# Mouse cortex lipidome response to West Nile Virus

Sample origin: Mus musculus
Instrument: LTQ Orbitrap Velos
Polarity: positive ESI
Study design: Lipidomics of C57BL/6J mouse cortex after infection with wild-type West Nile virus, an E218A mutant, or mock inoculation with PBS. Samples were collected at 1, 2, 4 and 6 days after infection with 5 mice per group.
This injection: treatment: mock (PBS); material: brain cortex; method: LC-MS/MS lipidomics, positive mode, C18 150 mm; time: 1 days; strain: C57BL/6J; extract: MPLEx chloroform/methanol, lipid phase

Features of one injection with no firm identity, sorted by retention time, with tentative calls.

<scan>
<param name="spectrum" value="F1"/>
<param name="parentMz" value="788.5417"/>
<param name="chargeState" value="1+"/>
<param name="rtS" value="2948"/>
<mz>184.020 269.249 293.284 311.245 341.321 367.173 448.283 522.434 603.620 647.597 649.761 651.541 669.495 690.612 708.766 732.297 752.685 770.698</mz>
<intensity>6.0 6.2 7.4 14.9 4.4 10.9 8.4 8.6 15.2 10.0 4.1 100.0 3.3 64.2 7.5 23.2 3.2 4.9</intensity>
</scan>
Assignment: Tentative composition C42H79NO10P+. This scan alone may not settle the call.

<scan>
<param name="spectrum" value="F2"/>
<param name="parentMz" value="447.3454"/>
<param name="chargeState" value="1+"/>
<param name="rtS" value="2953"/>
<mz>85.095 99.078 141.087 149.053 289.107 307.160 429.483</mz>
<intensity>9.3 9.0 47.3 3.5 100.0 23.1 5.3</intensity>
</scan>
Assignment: Tentative composition C28H47O4+. Some main peaks are unassigned, so the spectrum may be mixed.

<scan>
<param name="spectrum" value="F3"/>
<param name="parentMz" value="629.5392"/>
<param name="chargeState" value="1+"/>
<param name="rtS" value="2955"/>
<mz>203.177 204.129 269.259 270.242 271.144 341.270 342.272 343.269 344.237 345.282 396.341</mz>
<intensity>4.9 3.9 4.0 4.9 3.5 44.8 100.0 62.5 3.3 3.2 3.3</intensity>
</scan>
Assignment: Tentative composition C41H71O4+. What was isolated is the M+2 isotope of that ion.

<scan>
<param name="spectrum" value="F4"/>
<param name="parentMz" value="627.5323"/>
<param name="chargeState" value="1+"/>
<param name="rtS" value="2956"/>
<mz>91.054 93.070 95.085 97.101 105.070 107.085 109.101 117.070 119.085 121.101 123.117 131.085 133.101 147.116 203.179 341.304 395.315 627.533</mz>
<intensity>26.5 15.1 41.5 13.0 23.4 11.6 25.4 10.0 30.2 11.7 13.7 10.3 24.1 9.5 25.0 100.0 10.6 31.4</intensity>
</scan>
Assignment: Tentative composition C41H71O4+.
Peaks: 627.533 precursor; 395.315 C24H43O4+; 341.304 C21H41O3+; 203.179 C15H23+; 147.116 C11H15+; 133.101 C10H13+; 131.085 C10H11+; 123.117 C9H15+; 121.101 C9H13+; 119.085 C9H11+; 117.070 C9H9+; 109.101 C8H13+; 107.085 C8H11+; 105.070 C8H9+; 97.101 C7H13+; 95.085 C7H11+; 93.070 C7H9+; 91.054 C7H7+

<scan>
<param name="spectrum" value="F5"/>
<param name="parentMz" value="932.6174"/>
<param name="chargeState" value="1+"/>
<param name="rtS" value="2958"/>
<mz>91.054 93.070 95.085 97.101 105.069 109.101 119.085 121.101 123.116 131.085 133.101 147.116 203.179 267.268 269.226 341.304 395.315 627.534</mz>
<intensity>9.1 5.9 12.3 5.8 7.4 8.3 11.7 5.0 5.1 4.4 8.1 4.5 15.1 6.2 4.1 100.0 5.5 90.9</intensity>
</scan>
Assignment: Fragments with one fitting formula: 133.101 C10H13+, 123.116 C9H15+, 119.085 C9H11+, 109.101 C8H13+, 105.069 C8H9+, 97.101 C7H13+, 95.085 C7H11+, 93.070 C7H9+, 91.054 C7H7+.

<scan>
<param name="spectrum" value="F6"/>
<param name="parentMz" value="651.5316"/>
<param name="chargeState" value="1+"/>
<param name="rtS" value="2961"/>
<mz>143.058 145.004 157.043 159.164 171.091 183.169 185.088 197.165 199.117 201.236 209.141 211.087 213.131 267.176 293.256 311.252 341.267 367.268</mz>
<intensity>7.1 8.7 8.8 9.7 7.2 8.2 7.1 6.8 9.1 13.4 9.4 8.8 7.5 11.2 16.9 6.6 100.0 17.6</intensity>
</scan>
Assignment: Ion C43H71O4+, likely [M+H-H2O]+ of C43H72O5; structure open. This scan alone may not settle the call. (p = 0.88).
Peaks: 341.267 C20H37O4+

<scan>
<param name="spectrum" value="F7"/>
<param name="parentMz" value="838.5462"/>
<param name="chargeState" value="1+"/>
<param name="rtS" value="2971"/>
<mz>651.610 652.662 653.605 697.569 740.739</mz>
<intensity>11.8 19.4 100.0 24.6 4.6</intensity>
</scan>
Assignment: Composition C46H79NO10P+; not identified further. What was isolated is the M+2 isotope of that ion.

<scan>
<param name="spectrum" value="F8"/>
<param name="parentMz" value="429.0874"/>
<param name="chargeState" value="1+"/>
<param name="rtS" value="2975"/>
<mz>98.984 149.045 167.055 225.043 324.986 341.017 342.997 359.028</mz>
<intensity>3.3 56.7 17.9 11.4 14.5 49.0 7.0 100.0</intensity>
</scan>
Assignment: Likely siloxane background ion. (p = 0.95)

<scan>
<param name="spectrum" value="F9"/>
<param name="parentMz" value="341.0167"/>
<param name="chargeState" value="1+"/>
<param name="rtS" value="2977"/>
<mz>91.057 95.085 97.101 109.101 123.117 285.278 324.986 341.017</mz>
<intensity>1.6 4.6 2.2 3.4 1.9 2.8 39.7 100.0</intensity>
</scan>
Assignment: Fragments with one fitting formula: 109.101 C8H13+, 97.101 C7H13+, 95.085 C7H11+. Formula candidates: C10H15O9P2+, score 0.25.

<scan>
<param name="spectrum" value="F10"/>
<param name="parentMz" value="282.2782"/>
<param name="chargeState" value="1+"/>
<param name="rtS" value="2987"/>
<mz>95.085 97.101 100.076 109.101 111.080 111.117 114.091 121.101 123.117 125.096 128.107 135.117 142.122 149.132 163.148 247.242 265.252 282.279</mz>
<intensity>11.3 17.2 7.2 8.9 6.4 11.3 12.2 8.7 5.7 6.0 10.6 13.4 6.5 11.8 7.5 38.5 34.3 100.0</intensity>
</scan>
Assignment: Tentatively the lipid FA 18:1 amide (C18H35NO, [M+H]+). (p = 0.53).
Peaks: 282.279 precursor; 265.252 C18H33O+; 247.242 C18H31+; 149.132 C11H17+; 142.122 C8H16NO+; 135.117 C10H15+; 128.107 C7H14NO+; 125.096 C8H13O+; 123.117 C9H15+; 121.101 C9H13+; 114.091 C6H12NO+; 111.117 C8H15+; 111.080 C7H11O+; 109.101 C8H13+; 100.076 C5H10NO+; 97.101 C7H13+; 95.085 C7H11+

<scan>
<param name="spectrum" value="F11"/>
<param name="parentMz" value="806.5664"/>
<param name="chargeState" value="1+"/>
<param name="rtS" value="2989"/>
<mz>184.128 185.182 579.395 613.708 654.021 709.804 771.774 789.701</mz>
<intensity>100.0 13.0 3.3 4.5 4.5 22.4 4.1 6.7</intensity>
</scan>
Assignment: Composition C46H81NO8P+; not identified further. This scan alone may not settle the call. Some main peaks are unassigned, so the spectrum may be mixed.

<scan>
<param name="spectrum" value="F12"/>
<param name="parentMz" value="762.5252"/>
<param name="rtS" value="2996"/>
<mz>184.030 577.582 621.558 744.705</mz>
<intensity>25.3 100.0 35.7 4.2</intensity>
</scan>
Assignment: Composition C40H77NO10P+; not identified further. This scan alone may not settle the call.

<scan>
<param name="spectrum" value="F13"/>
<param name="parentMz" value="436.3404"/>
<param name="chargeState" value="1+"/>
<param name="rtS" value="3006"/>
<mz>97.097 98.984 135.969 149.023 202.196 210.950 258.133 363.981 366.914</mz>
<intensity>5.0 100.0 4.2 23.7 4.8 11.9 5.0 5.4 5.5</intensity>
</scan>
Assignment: Tentative composition C26H46NO4+. Some main peaks are unassigned, so the spectrum may be mixed.

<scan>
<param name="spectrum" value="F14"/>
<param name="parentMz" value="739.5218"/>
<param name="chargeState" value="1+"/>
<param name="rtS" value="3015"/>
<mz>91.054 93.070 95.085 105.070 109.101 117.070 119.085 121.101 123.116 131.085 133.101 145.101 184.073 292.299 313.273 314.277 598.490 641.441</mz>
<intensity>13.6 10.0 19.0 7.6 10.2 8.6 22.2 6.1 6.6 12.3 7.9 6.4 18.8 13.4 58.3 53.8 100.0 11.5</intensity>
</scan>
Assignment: Fragments with one fitting formula: 145.101 C11H13+, 133.101 C10H13+, 131.085 C10H11+, 123.116 C9H15+, 121.101 C9H13+, 119.085 C9H11+, 117.070 C9H9+, 109.101 C8H13+, 105.070 C8H9+, 95.085 C7H11+, 93.070 C7H9+, 91.054 C7H7+.

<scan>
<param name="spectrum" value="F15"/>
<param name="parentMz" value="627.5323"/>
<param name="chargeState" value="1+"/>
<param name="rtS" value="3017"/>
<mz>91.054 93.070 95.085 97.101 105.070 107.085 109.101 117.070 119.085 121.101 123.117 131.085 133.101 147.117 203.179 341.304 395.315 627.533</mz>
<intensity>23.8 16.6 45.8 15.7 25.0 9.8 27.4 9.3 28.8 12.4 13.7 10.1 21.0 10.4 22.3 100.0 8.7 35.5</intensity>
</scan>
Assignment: Tentative composition C41H71O4+.
Peaks: 627.533 precursor; 395.315 C24H43O4+; 341.304 C21H41O3+; 203.179 C15H23+; 147.117 C11H15+; 133.101 C10H13+; 131.085 C10H11+; 123.117 C9H15+; 121.101 C9H13+; 119.085 C9H11+; 117.070 C9H9+; 109.101 C8H13+; 107.085 C8H11+; 105.070 C8H9+; 97.101 C7H13+; 95.085 C7H11+; 93.070 C7H9+; 91.054 C7H7+

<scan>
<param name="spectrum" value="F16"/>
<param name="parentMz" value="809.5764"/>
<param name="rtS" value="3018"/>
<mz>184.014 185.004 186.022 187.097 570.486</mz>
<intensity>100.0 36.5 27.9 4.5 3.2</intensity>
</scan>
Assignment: Tentative composition C45H82N2O8P+. This scan alone may not settle the call.

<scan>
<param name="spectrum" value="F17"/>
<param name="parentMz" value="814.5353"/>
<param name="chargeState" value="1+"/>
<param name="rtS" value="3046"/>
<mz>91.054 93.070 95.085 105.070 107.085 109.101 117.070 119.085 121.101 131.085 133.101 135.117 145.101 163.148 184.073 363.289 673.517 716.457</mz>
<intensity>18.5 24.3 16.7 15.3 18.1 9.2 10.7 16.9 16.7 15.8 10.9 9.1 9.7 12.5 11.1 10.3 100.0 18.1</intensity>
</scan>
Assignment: Composition C47H77NO8P+; not identified further. (p = 0.99).
Peaks: 716.457 C45H65O5P+•; 363.289 C23H39O3+; 184.073 C5H15NO4P+; 163.148 C12H19+; 145.101 C11H13+; 135.117 C10H15+; 133.101 C10H13+; 131.085 C10H11+; 121.101 C9H13+; 119.085 C9H11+; 117.070 C9H9+; 109.101 C8H13+; 107.085 C8H11+; 105.070 C8H9+; 95.085 C7H11+; 93.070 C7H9+; 91.054 C7H7+

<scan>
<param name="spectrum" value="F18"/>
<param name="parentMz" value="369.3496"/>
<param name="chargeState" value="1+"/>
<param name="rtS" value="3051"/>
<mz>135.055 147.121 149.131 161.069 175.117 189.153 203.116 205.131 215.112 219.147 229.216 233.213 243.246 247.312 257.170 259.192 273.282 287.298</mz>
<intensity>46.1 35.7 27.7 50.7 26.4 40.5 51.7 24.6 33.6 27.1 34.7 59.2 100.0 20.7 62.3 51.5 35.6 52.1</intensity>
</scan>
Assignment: Composition C27H45+; not identified further. This scan alone may not settle the call. Some main peaks are unassigned, so the spectrum may be mixed.

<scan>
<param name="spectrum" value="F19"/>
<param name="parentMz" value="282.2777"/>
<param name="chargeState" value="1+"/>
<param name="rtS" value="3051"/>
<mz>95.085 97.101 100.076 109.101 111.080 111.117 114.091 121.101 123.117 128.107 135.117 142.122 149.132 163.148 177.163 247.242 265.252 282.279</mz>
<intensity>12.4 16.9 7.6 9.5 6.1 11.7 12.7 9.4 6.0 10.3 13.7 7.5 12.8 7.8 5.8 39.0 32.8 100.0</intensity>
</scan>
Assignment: Tentatively the lipid FA 18:1 amide (C18H35NO, [M+H]+). (p = 0.51).
Peaks: 282.279 precursor; 265.252 C18H33O+; 247.242 C18H31+; 149.132 C11H17+; 142.122 C8H16NO+; 135.117 C10H15+; 128.107 C7H14NO+; 123.117 C9H15+; 121.101 C9H13+; 114.091 C6H12NO+; 111.117 C8H15+; 111.080 C7H11O+; 109.101 C8H13+; 100.076 C5H10NO+; 97.101 C7H13+; 95.085 C7H11+

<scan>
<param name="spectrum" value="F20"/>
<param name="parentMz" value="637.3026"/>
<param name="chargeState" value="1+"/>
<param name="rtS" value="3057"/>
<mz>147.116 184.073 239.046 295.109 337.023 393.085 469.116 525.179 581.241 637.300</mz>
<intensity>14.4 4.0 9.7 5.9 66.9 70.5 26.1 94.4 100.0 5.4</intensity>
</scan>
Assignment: Tentative composition C33H51O8P2+. (p = 0.58).
Possible structures for C33H50O8P2 [M+H]+ (probability): CC(C)(C)c1ccc(OP2(=O)OCC3(CO2)COP(=O)(Oc2ccc(C(C)(C)C)cc2C(C)(C)C)OC3)c(C(C)(C)C)c1: 28%; none of these: 72%
Peaks: 637.300 precursor; 581.241 C29H43O8P2+; 525.179 C25H35O8P2+; 469.116 C21H27O8P2+; 393.085 C15H23O8P2+; 337.023 C11H15O8P2+; 295.109 C15H20O4P+; 239.046 C11H12O4P+; 147.116 C11H15+

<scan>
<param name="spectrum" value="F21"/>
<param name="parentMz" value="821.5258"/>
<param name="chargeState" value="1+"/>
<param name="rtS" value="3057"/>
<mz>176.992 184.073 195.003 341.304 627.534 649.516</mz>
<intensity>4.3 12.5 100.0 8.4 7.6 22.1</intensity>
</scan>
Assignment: Tentative composition C44H79NaO10P+. Class: Glycerophospholipids. (p = 0.64).
Peaks: 341.304 C21H41O3+; 195.003 C3H9NaO6P+; 184.073 C9H12O4+•; 176.992 C3H7NaO5P+

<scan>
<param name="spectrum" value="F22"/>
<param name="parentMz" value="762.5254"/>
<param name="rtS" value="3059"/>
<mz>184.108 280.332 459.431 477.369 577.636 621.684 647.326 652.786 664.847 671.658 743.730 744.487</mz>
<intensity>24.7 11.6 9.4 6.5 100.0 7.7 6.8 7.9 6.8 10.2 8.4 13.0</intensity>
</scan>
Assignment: Tentative composition C40H77NO10P+. Some main peaks are unassigned, so the spectrum may be mixed.

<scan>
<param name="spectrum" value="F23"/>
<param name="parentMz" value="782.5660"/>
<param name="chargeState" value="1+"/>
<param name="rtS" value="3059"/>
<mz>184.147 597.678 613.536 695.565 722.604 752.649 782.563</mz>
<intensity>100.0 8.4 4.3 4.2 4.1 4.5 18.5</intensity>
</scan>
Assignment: Tentative composition C42H82NNaO8P+. Another ion of the same compound would help confirm this.

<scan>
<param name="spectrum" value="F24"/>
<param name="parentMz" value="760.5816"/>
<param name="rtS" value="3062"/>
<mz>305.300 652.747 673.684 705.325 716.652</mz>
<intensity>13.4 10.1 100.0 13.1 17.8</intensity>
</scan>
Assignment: Tentative composition C42H83NO8P+.

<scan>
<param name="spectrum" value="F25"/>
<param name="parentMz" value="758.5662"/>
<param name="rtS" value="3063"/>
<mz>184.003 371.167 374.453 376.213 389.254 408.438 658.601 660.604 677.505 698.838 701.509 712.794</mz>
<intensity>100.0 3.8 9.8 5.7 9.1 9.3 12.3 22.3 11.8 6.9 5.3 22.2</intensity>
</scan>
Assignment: Ion C42H81NO8P+, likely [M+H]+ of C42H80NO8P; structure open. Class: Glycerophospholipids. This scan alone may not settle the call. (p = 0.91).
Peaks: 701.509 C39H74O8P+
